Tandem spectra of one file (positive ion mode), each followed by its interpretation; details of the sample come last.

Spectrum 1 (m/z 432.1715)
- [85.029,13%] C4H5O2+
- [90.055,100%]
- [97.029,12%] C5H5O2+
- [99.046,4%]
- [115.039,4%] C5H7O3+
- [127.039,47%] C6H7O3+
- [128.043,5%]
- [145.050,34%] C6H9O4+
- [163.059,7%]
Tentative composition C15H30NO13+. Retention 18 s.

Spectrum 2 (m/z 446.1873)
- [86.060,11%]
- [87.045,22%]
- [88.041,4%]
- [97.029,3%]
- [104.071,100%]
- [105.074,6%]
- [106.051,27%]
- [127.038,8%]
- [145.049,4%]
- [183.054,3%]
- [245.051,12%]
By mass alone: 106.051 C3H8NO3+, 104.071 C4H10NO2+, 86.060 C4H8NO+. Retention 19 s.

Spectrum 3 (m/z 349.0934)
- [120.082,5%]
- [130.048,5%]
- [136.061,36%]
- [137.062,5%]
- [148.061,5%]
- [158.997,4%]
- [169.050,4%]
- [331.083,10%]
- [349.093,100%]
Neutral losses: H2O to 331.083. By mass alone: 120.082 C8H10N+. Retention 29 s.

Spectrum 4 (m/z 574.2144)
- [84.084,4%]
- [121.028,100%] C7H5O2+
- [122.032,10%]
- [127.038,6%] C6H7O3+
- [130.086,18%] C6H12NO2+
- [131.051,4%]
- [139.040,4%]
- [145.049,10%]
- [250.109,21%] C13H16NO4+
- [251.107,6%] C17H15O2+
- [265.077,4%]
- [283.080,11%]
- [365.106,3%]
- [412.162,23%] C19H26NO9+
- [413.164,4%]
- [571.241,5%]
Ion C25H36NO14+, likely [M+H]+ of C25H35NO14; structure open. Retention 187 s.

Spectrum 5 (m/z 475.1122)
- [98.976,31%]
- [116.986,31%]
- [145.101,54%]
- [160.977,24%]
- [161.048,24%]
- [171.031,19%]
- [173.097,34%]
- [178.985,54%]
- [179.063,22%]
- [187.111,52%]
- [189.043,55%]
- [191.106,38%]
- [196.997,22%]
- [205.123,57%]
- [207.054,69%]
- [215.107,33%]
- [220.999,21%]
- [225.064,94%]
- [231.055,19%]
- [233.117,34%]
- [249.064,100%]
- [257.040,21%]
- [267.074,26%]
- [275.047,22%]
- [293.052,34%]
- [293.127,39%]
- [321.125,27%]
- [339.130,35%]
By mass alone: 145.101 C11H13+. Retention 225 s.

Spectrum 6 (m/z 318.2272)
- [128.070,12%]
- [146.081,100%] C6H12NO3+
- [147.085,7%]
- [152.070,3%]
- [170.081,3%]
- [188.092,6%] C8H14NO4+
- [206.103,44%] C8H16NO5+
- [207.105,3%]
- [219.019,3%]
- [318.225,12%]
Tentative composition C16H32NO5+. Retention 283 s.

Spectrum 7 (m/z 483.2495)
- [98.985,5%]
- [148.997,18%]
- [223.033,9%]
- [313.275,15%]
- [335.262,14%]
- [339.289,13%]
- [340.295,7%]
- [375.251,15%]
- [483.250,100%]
Ion C23H41NaO7P+, likely [M+Na]+ of C23H41O7P; structure open. Retention 429 s.

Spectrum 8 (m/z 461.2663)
- [79.055,6%] C6H7+
- [81.070,9%] C6H9+
- [93.072,12%]
- [95.083,7%]
- [98.985,59%] H4O4P+
- [105.070,8%] C8H9+
- [107.087,9%] C8H11+
- [109.066,4%]
- [109.103,11%] C8H13+
- [119.088,5%]
- [121.102,16%] C9H13+
- [127.015,52%] C2H8O4P+
- [131.088,4%]
- [133.101,17%] C10H13+
- [135.118,7%] C10H15+
- [145.099,9%]
- [147.118,8%] C11H15+
- [149.133,8%] C11H17+
- [155.011,87%] C3H8O5P+
- [156.013,4%]
- [161.131,5%]
- [163.147,5%]
- [183.041,62%] C5H12O5P+
- [184.043,5%]
- [201.050,25%]
- [261.221,13%] C18H29O+
- [335.258,100%] C21H35O3+
- [336.261,30%]
Tentatively CCC=CCC=CCC=CCCCCCCCC(=O)OCC(O)COP(=O)(O)OCC or a related isomer (C23H41O7P, [M+H]+). Retention 429 s.
Chance of each structure for C23H41O7P [M+H]+: CCC=CCC=CCC=CCCCCCCCC(=O)OCC(O)COP(=O)(O)OCC 0.43 | CCC=CCC=CCC=CCCCCCCCC(=O)OC(CO)COP(=O)(O)OCC (in silico) 0.04 | other 0.53

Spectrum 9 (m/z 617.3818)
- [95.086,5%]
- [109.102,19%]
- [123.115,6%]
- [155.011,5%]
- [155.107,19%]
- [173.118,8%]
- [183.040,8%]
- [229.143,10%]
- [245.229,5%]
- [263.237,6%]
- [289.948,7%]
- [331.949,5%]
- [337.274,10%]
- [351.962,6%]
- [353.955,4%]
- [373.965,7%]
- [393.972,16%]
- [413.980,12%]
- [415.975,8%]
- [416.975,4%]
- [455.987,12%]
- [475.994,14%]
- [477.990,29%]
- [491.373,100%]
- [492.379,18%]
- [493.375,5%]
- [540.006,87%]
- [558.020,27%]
By mass alone: 173.118 C9H17O3+, 155.107 C9H15O2+, 109.102 C8H13+. Retention 530 s.

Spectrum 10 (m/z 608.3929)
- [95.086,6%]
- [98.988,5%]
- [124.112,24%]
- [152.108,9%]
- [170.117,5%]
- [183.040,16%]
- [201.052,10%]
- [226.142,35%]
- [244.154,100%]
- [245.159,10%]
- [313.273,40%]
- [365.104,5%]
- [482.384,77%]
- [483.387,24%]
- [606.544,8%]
By mass alone: 152.108 C9H14NO+, 124.112 C8H14N+, 95.086 C7H11+. Retention 531 s.

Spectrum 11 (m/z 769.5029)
- [95.086,4%]
- [164.009,4%]
- [184.073,22%] C9H12O4+•
- [195.003,100%] C3H9NaO6P+
- [575.505,16%]
- [576.510,7%]
- [597.487,7%]
- [598.491,4%]
- [599.508,4%] C39H67O4+
- [603.537,4%]
- [605.549,5%]
- [625.520,5%]
- [629.552,8%] C39H74NaO4+
- [630.552,4%]
- [769.500,16%] precursor
Ion C40H75NaO10P+, likely [M+Na]+ of C40H75O10P; structure open. Likely class: Glycerophospholipids. Retention 566 s.

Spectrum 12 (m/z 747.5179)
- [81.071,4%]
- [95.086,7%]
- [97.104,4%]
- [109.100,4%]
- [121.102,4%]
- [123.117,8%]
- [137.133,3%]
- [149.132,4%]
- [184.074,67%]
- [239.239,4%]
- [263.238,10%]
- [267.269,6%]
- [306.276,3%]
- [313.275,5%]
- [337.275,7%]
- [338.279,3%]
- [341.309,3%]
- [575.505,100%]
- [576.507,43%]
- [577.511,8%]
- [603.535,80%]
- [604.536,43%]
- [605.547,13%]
Candidate ion formulas, none certain: C40H76O10P+ 0.70. The first would be C40H75O10P as [M+H]+. If C40H76O10P+: peaks explained: 603.535 C39H71O4+, 575.505 C37H67O4+, 337.275 C21H37O3+, 313.275 C19H37O3+, 267.269 C18H35O+, 263.238 C18H31O+, 239.239 C16H31O+, 149.132 C11H17+, 123.117 C9H15+, 95.086 C7H11+, 81.071 C6H9+. Retention 579 s.

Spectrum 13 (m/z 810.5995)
- [86.098,3%]
- [125.000,4%]
- [146.982,11%]
- [184.074,100%] C5H15NO4P+
- [185.075,8%]
- [551.506,7%] C35H67O4+
- [575.502,4%] C37H67O4+
- [605.554,6%] C39H73O4+
- [627.529,8%]
- [751.523,8%]
- [807.578,4%]
- [810.602,22%] precursor
Ion C46H85NO8P+, likely [M+H]+ of C46H84NO8P; structure open. Likely class: Glycerophospholipids. Retention 588 s.

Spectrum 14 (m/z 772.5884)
- [117.092,4%] C6H13O2+
- [175.134,5%] C9H19O3+
- [184.074,100%] C5H15NO4P+
- [185.077,9%]
- [195.003,28%]
- [389.248,4%]
- [447.292,6%]
- [505.337,3%]
- [563.375,6%] C29H56O8P+
- [575.503,4%] C37H67O4+
- [600.512,3%]
- [601.523,11%]
- [602.521,5%]
- [605.555,7%]
- [606.555,3%]
- [621.423,3%]
- [629.541,5%]
- [679.468,4%]
- [769.497,10%]
- [770.502,5%]
- [772.584,11%] precursor
Tentative composition C43H83NO8P+. Retention 608 s.

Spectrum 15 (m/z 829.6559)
- [184.073,16%] C9H12O4+•
- [239.238,10%] C16H31O+
- [383.280,7%] C22H39O5+
- [393.349,3%]
- [401.288,3%]
- [411.362,100%] C29H47O+
- [412.365,25%]
- [413.369,7%]
- [429.372,90%] C29H49O2+
- [430.375,30%]
- [431.377,3%]
- [659.526,3%]
- [687.631,4%]
Ion C51H89O8+, likely [M+H]+ of C51H88O8; structure open. Retention 617 s.
Chance of each structure for C51H88O8 [M+H]+: CCCCCCCCCCCCCCCC(=O)OCC1OC(OC2CCC3(C)C(=CC(=O)C4C3CCC3(C)C(C(C)CCC(CC)C(C)C)CCC43)C2)C(O)C(O)C1O 0.42 | other 0.58

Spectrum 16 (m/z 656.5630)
- [121.064,20%] C8H9O+
- [122.067,3%]
- [138.057,4%]
- [138.093,12%]
- [376.322,100%] C24H42NO2+
- [377.326,31%]
- [378.330,5%]
- [653.382,4%]
- [654.622,28%]
Tentative composition C42H74NO4+. Retention 652 s.

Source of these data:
Source given for the study: food metagenome
MS platform: maXis
Extract: ethanol-water
Method: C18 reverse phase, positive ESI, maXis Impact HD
Material: food
Title: GFOP - Food - Plate1-26;28
